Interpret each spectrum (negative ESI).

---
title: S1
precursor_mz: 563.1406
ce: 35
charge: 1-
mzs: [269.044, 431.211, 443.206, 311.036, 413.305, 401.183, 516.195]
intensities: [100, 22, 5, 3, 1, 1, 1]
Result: Likely formula C26H28O14 ([M-H]-, ion C26H27O14-). Confidence 0.88. Retention time: 3885 s.
Chance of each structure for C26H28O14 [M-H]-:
Apiin, O=c1cc(-c2ccc(O)cc2)oc2cc(OC3OC(CO)C(O)C(O)C3OC3OCC(O)(CO)C3O)cc(O)c12: 0.30
O=c1cc(-c2ccc(O)cc2)oc2cc(OC3OC(CO)C(OC4OCC(O)(CO)C4O)C(O)C3O)cc(O)c12: 0.06
O=c1cc(-c2ccc(OC3OC(CO)C(OC4OC(CO)C(O)C4O)C(O)C3O)cc2)oc2cc(O)cc(O)c12: 0.05
O=c1cc(OC2OC(CO)C(O)C(O)C2OC2OCC(O)(CO)C2O)cc2oc(-c3ccc(O)cc3)cc(O)c1-2: 0.05
lucidin 3-O-beta-primveroside, O=C1c2ccccc2C(=O)c2c1cc(OC1OC(COC3OCC(O)C(O)C3O)C(O)C(O)C1O)c(CO)c2O: 0.04
something else: 0.50

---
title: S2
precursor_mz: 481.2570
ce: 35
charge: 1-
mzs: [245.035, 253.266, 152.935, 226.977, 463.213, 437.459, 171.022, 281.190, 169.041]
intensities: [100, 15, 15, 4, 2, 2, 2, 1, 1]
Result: Best ion formula, uncertain: C22H42O9P-. This scan alone may not settle the call. Retention time: 3828 s.

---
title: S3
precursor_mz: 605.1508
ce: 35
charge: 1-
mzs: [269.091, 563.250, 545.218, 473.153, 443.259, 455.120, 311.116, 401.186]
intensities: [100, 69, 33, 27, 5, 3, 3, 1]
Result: Composition C28H29O15-; not identified further. This scan alone may not settle the call. Much of the strong signal is not assigned to this ion. Retention time: 3834 s.

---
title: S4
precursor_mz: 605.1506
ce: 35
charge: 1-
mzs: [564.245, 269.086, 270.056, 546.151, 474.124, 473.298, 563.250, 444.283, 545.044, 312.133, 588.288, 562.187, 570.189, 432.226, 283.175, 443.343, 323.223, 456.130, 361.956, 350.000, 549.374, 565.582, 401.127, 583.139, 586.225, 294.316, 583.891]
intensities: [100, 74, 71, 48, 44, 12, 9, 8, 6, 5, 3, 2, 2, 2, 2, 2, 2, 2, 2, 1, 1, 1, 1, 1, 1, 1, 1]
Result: Composition C28H29O15-; not identified further. This scan alone may not settle the call. Much of the strong signal is not assigned to this ion. Retention time: 3882 s.

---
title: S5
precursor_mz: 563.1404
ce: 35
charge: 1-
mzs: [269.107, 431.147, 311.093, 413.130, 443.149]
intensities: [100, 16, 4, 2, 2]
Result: Composition C26H27O14-; not identified further. This scan alone may not settle the call. Much of the strong signal is not assigned to this ion. Retention time: 3879 s.

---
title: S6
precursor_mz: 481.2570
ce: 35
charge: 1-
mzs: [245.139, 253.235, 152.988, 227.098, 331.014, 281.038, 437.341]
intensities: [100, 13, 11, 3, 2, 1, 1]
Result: Probably LPA 18:1, C21H41O7P, as [M+HCOO]-. This scan alone may not settle the call. Confidence 0.75. Retention time: 3858 s.

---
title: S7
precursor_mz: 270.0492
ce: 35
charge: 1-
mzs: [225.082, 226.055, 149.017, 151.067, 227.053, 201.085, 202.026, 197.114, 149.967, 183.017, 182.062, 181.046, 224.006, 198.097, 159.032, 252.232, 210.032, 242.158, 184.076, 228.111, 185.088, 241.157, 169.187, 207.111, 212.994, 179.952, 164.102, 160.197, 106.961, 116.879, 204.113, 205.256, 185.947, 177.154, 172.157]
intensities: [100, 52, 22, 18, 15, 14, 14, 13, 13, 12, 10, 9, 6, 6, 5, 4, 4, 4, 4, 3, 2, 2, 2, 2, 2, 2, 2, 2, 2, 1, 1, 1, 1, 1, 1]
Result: Best ion formula, uncertain: C15H9O5-. The selected precursor is its M+1 isotope peak. Retention time: 3818 s.

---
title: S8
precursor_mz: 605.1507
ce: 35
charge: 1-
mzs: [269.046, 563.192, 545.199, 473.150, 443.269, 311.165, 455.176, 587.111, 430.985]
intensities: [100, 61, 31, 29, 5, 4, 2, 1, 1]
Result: Best ion formula, uncertain: C28H29O15-. Much of the strong signal is not assigned to this ion. Retention time: 3889 s.

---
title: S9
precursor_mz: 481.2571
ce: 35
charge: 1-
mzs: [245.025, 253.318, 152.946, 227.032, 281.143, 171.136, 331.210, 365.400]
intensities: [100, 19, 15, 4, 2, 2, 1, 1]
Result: Best ion formula, uncertain: C22H42O9P-. Retention time: 3887 s.

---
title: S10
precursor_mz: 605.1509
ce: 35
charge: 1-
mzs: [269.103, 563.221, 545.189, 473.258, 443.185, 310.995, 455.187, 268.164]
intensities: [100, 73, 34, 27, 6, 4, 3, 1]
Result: Composition C28H29O15-; not identified further. This scan alone may not settle the call. Much of the strong signal is not assigned to this ion. Retention time: 3892 s.

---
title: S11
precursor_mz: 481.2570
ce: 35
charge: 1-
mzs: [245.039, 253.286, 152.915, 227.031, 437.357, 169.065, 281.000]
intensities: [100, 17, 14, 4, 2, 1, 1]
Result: Best ion formula, uncertain: C22H42O9P-. Retention time: 3822 s.

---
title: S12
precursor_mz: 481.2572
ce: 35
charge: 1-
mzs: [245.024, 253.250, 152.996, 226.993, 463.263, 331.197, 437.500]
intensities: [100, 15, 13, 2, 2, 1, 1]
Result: Best ion formula, uncertain: C22H42O9P-. Retention time: 3864 s.

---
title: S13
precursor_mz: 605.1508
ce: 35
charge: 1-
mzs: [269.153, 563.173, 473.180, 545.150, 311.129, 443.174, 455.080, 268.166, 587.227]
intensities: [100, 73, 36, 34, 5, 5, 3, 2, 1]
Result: Composition C28H29O15-; not identified further. This scan alone may not settle the call. Retention time: 3866 s.

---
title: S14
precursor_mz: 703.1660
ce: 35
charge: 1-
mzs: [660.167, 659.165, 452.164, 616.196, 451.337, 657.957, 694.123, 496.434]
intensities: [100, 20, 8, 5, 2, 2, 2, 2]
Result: Candidate ion formulas, none certain: C44H26F3N2O2S- (78% of fragment height). Retention time: 3887 s.

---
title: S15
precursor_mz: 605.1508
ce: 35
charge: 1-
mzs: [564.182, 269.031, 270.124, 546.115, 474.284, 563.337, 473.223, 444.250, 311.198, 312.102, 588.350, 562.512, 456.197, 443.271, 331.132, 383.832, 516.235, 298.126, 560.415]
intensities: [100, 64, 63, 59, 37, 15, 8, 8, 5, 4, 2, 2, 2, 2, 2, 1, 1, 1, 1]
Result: Composition C28H29O15-; not identified further. This scan alone may not settle the call. Much of the strong signal is not assigned to this ion. Retention time: 3817 s.

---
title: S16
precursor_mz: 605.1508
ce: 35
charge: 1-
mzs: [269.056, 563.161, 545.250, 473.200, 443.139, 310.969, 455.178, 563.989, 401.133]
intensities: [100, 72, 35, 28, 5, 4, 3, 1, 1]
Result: Composition C28H29O15-; not identified further. This scan alone may not settle the call. Much of the strong signal is not assigned to this ion. Retention time: 3831 s.

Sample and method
Listed for the study as a whole: Petroselinum crispum, blank sample
MS platform: LTQ-FT (Thermo Fisher Scientific)
Sample: organism: Petroselinum crispum; cultivar: Paramount; tissue: shoot; treatment: greenhouse grown, 34S labeled
Title: LC-MS analysis of parsley
Repository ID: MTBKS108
